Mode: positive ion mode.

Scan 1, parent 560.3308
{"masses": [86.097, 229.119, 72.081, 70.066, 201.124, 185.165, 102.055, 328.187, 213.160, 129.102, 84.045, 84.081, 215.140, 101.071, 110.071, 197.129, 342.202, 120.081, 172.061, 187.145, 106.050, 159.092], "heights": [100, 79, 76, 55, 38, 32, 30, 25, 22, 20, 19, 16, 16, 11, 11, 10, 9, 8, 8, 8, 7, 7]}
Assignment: Tentative composition C25H46N5O9+. This spectrum alone may not be enough to confirm it. Retention time: 149 s.
Fragment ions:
70.066 C4H8N+
72.081 C4H10N+
84.045 C4H6NO+
84.081 C5H10N+
86.097 C5H12N+
101.071 C4H9N2O+
102.055 C4H8NO2+
106.050 C3H8NO3+
110.071 C5H8N3+
120.081 C8H10N+
159.092 C10H11N2+
172.061 C7H10NO4+
185.165 C10H21N2O+
187.145 C9H19N2O2+
197.129 C10H17N2O2+
201.124 C9H17N2O3+
213.160 C11H21N2O2+
215.140 C10H19N2O3+
229.119 C10H17N2O4+
328.187 C15H26N3O5+
342.202 C16H28N3O5+

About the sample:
Organism or sample type: Mus musculus
MS platform: Q Exactive
Extract: methanol-water (1:1)
Material: ileum
Method: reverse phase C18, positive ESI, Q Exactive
Project: ABX 3D Mouse Plates 1-16
